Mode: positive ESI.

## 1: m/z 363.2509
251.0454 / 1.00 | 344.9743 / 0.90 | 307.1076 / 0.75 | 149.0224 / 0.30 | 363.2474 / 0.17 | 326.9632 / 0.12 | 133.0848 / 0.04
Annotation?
Tentative composition C22H35O4+. Some main peaks are unassigned, so the spectrum may be mixed. RT 0.4 min.

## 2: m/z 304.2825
304.2831 / 1.00 <C17H38NO3+ precursor> | 215.1268 / 0.11 | 256.2622 / 0.10 <C16H34NO+ (loss of CH4O2)> | 122.0805 / 0.08 <C4H12NO3+> | 286.1777 / 0.02 | 286.1417 / 0.02 | 286.2723 / 0.01 <C17H36NO2+ (loss of H2O)> | 118.0860 / 0.01 <C5H12NO2+> | 286.1043 / 0.01
What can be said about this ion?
Tentative composition C17H38NO3+. RT 0.4 min.

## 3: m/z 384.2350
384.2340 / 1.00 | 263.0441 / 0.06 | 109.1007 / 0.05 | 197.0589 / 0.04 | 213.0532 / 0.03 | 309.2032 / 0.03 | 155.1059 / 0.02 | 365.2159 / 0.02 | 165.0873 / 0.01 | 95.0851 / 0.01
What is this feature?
Losses from the precursor: C2H5NO2 to 309.2032. Fragments with one fitting formula: 155.1059 C9H15O2+, 109.1007 C8H13+, 95.0851 C7H11+. No confident formula. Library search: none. RT 0.5 min.

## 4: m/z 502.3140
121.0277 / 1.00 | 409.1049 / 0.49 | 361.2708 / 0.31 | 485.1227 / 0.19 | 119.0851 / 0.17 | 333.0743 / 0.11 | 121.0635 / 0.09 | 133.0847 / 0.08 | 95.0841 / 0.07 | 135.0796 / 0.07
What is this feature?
Fragments with one fitting formula: 135.0796 C9H11O+, 119.0851 C9H11+. No confident formula. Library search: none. RT 0.7 min.

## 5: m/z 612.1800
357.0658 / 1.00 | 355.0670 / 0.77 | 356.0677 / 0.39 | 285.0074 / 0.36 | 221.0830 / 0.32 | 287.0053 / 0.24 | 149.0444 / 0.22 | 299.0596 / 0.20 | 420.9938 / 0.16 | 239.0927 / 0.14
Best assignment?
Likely siloxane background ion. This scan alone may not settle the call. RT 0.8 min.

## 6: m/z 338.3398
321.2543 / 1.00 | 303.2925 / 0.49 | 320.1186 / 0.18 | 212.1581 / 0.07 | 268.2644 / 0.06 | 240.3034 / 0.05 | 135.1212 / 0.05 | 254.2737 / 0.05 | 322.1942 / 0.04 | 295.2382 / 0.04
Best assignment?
Composition C22H44NO+; not identified further. This scan alone may not settle the call. Some main peaks are unassigned, so the spectrum may be mixed. RT 0.9 min.

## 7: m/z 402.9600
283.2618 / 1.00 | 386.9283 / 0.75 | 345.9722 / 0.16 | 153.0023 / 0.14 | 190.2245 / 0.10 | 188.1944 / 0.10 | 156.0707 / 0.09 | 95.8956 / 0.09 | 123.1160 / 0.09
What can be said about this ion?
Likely inorganic or metal-containing ion. This scan alone may not settle the call. RT 0.9 min.

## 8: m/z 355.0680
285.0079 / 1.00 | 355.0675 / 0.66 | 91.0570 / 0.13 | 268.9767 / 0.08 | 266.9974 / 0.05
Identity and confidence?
Likely siloxane background ion. RT 1.1 min.

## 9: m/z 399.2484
199.0719 / 1.00 <C6H16O5P+> | 119.0849 / 0.57 <C9H11+> | 143.0095 / 0.22 <C2H8O5P+> | 101.0955 / 0.16 <C6H13O+> | 213.0533 / 0.15 | 98.9836 / 0.11 <H4O4P+> | 299.1600 / 0.09 <C12H28O6P+> | 296.2927 / 0.09 | 124.9989 / 0.07 <C2H6O4P+> | 372.0479 / 0.04
Best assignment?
[M+H]+ of C18H39O7P; best candidate, uncertain: Tri(butoxyethyl)phosphate, CCCCOCCOP(=O)(OCCOCCCC)OCCOCCCC. Likely class: Organic phosphoric acids and derivatives. RT 1.2 min.
Chance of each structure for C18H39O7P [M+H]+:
  0.61 Tri(butoxyethyl)phosphate, CCCCOCCOP(=O)(OCCOCCCC)OCCOCCCC
  0.05 tris[1-(2-methylpropoxy)ethyl] phosphate, CC(C)COC(C)OP(=O)(OC(C)OCC(C)C)OC(C)OCC(C)C
  0.03 tris[2-(2-methylpropoxy)ethyl] phosphate, CC(C)COCCOP(=O)(OCCOCC(C)C)OCCOCC(C)C
  0.31 not listed

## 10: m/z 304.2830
304.2827 / 1.00 <C17H38NO3+ precursor> | 256.2618 / 0.11 <C16H34NO+ (loss of CH4O2)> | 122.0804 / 0.09 <C4H12NO3+> | 286.2727 / 0.01 <C17H36NO2+ (loss of H2O)> | 232.0382 / 0.01 | 118.0854 / 0.01 <C5H12NO2+> | 215.1272 / 0.01
Best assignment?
Tentatively N,N-bis(2-hydroxyethyl)tridecan-1-amine oxide, CCCCCCCCCCCCC[N+]([O-])(CCO)CCO or a related isomer (C17H37NO3, [M+H]+). Likely class: Organonitrogen compounds. RT 1.4 min.
Chance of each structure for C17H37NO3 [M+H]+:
  0.39 N,N-bis(2-hydroxyethyl)tridecan-1-amine oxide, CCCCCCCCCCCCC[N+]([O-])(CCO)CCO
  0.61 not listed

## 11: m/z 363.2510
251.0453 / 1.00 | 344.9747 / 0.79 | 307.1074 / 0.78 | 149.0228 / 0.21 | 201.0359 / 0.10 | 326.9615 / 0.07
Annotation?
Tentative composition C22H35O4+. Some main peaks are unassigned, so the spectrum may be mixed. RT 1.5 min.

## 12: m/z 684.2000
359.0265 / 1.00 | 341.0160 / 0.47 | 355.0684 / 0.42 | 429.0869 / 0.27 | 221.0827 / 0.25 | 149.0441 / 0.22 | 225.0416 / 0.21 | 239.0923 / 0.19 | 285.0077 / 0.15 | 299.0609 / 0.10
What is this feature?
Likely siloxane background ion. RT 1.6 min.

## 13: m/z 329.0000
98.9837 / 1.00 <C2H4KO2+> | 96.9947 / 0.17 <CH5O3S+> | 174.9914 / 0.14 | 268.9767 / 0.08 | 149.0623 / 0.08 <C6H13O2S+> | 310.0393 / 0.06 | 176.9883 / 0.06 <C6H6KN2S+> | 311.2358 / 0.05 | 175.0775 / 0.05 | 97.1004 / 0.05 <C7H13+>
Best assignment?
Tentatively sultiame, NS(=O)(=O)c1ccc(N2CCCCS2(=O)=O)cc1 or a related isomer (C10H14N2O4S2, [M+K]+). RT 1.6 min.
Chance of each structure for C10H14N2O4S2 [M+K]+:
  0.43 sultiame, NS(=O)(=O)c1ccc(N2CCCCS2(=O)=O)cc1
  0.57 not listed

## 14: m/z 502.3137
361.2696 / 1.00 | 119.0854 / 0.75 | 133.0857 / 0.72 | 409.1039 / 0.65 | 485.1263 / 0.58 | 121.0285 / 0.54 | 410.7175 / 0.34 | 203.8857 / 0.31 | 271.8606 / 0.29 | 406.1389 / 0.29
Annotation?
Tentative composition C29H44NO6+. This scan alone may not settle the call. RT 1.7 min.

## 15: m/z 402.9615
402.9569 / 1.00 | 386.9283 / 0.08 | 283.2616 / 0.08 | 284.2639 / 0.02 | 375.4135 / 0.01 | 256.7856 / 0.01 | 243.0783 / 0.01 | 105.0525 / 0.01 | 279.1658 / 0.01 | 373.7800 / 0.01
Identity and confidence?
Likely inorganic or metal-containing ion. This scan alone may not settle the call. RT 1.9 min.

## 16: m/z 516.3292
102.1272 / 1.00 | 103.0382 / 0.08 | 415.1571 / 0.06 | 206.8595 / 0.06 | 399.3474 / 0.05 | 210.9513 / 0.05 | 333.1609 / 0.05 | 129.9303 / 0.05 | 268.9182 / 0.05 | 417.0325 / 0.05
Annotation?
Fragments with one fitting formula: 103.0382 C4H7O3+, 102.1272 C6H16N+. Ranked ion formulas (unconfirmed): C30H46NO6+ 0.37. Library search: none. RT 2.0 min.

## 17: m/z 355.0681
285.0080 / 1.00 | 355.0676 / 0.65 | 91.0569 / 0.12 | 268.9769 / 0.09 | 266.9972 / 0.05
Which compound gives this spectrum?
Likely siloxane background ion. RT 2.2 min.

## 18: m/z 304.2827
304.2828 / 1.00 <C17H38NO3+ precursor> | 256.2619 / 0.37 <C16H34NO+ (loss of CH4O2)> | 122.0805 / 0.14 <C4H12NO3+> | 232.0379 / 0.03 | 118.0856 / 0.03 <C5H12NO2+> | 286.2725 / 0.03 <C17H36NO2+ (loss of H2O)> | 175.0020 / 0.02 | 204.0438 / 0.02
Best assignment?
Tentatively N,N-bis(2-hydroxyethyl)tridecan-1-amine oxide, CCCCCCCCCCCCC[N+]([O-])(CCO)CCO or a related isomer (C17H37NO3, [M+H]+). Likely class: Organonitrogen compounds. RT 2.5 min.
Chance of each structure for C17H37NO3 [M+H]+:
  0.66 N,N-bis(2-hydroxyethyl)tridecan-1-amine oxide, CCCCCCCCCCCCC[N+]([O-])(CCO)CCO
  0.03 CC(C)CCCCCCCCCC[N+]([O-])(CCO)CCO (in silico)
  0.31 not listed

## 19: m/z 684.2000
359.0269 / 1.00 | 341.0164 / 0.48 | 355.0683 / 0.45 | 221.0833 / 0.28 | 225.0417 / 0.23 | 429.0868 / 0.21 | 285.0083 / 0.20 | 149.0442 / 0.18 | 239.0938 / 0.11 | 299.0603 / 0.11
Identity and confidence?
Likely siloxane background ion. RT 2.6 min.

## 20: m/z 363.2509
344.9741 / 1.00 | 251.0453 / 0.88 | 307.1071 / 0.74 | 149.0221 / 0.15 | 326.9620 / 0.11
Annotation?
Tentative composition C22H35O4+. Some main peaks are unassigned, so the spectrum may be mixed. RT 2.6 min.

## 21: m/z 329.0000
98.9838 / 1.00 <C2H4KO2+> | 174.9915 / 0.17 | 96.9946 / 0.09 <CH5O3S+> | 268.9774 / 0.09 | 176.9882 / 0.08 <C6H6KN2S+> | 310.0393 / 0.08 | 311.0439 / 0.05 | 149.0619 / 0.05 <C6H13O2S+>
Which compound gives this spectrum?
Tentative composition C10H14KN2O4S2+. RT 2.7 min.
Chance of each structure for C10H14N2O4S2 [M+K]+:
  0.43 sultiame, NS(=O)(=O)c1ccc(N2CCCCS2(=O)=O)cc1
  0.57 not listed

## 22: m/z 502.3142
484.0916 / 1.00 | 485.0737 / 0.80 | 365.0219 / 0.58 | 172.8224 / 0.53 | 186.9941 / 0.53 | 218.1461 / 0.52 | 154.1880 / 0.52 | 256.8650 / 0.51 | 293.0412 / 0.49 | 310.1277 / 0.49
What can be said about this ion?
Tentative composition C29H44NO6+. This scan alone may not settle the call. RT 2.8 min.

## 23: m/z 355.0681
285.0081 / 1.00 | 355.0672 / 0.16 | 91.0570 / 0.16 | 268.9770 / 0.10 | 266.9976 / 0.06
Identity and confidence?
Likely siloxane background ion. RT 3.2 min.

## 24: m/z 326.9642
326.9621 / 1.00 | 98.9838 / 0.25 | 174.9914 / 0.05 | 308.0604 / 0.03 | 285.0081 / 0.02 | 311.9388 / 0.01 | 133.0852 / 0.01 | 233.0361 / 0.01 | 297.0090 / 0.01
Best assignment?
No confident formula. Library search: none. RT 3.5 min.

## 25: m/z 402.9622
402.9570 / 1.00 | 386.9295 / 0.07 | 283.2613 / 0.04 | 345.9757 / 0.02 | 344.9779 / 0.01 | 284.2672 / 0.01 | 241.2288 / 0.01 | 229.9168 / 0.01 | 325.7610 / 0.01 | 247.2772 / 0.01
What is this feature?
Likely inorganic or metal-containing ion. This scan alone may not settle the call. RT 4.1 min.

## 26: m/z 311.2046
133.0851 / 1.00 <C6H13O3+> | 103.0748 / 0.21 <C5H11O2+> | 147.1006 / 0.20 <C7H15O3+> | 165.0899 / 0.12 <C10H13O2+> | 95.0849 / 0.06 <C7H11+> | 101.0590 / 0.05 <C5H9O2+> | 177.1115 / 0.05 <C8H17O4+> | 131.0704 / 0.04 <C6H11O3+> | 275.1600 / 0.04 | 263.1605 / 0.04
Identity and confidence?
Likely formula C14H30O7 ([M+H]+, ion C14H31O7+). Likely class: Organooxygen compounds. RT 4.4 min.
Chance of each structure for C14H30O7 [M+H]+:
  0.24 COCCOCCOCCOCCOCCOCCOC
  0.06 OCCCOCCOCCOCCOCCOCCCO
  0.03 CC(O)COC(C)COCCOCCOCCOCCO (in silico)
  0.03 CC(O)COCCOCCOCCOCCOCC(C)O (in silico)
  0.64 not listed

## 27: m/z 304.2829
304.2832 / 1.00 <C17H38NO3+ precursor> | 256.2622 / 0.11 <C16H34NO+ (loss of CH4O2)> | 122.0806 / 0.09 <C4H12NO3+> | 118.0854 / 0.01 <C5H12NO2+> | 286.2738 / 0.01 <C17H36NO2+ (loss of H2O)> | 215.1268 / 0.01
Identity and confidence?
Tentatively N,N-bis(2-hydroxyethyl)tridecan-1-amine oxide, CCCCCCCCCCCCC[N+]([O-])(CCO)CCO or a related isomer (C17H37NO3, [M+H]+). Likely class: Organonitrogen compounds. RT 4.7 min.
Chance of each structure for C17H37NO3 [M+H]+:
  0.39 N,N-bis(2-hydroxyethyl)tridecan-1-amine oxide, CCCCCCCCCCCCC[N+]([O-])(CCO)CCO
  0.61 not listed

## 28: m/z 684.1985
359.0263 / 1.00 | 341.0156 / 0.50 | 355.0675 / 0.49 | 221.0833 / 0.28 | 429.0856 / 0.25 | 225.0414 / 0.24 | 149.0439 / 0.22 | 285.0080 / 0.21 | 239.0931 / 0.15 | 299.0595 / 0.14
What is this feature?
Likely siloxane background ion. RT 4.7 min.

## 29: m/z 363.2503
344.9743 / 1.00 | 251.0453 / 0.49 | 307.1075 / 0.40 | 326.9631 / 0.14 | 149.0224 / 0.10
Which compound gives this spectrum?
Tentative composition C22H35O4+. Some main peaks are unassigned, so the spectrum may be mixed. RT 4.8 min.

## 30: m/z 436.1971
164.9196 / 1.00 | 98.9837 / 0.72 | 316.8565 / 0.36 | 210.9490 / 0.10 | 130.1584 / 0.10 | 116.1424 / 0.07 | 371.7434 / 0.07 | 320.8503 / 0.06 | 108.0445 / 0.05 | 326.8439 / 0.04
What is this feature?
Fragments with one fitting formula: 130.1584 C8H20N+, 116.1424 C7H18N+. No confident formula. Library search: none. RT 5.1 min.

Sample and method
Organism: Homo sapiens
Acquired on: LTQ Orbitrap Velos
Preparation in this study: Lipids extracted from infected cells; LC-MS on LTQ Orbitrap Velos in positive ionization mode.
Dose: MOI 5
Time: 12 h post-infection
Strain: 2B4
Method: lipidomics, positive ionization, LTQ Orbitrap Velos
Material: cells
Treatment: icSARS-CoV infection
Dataset: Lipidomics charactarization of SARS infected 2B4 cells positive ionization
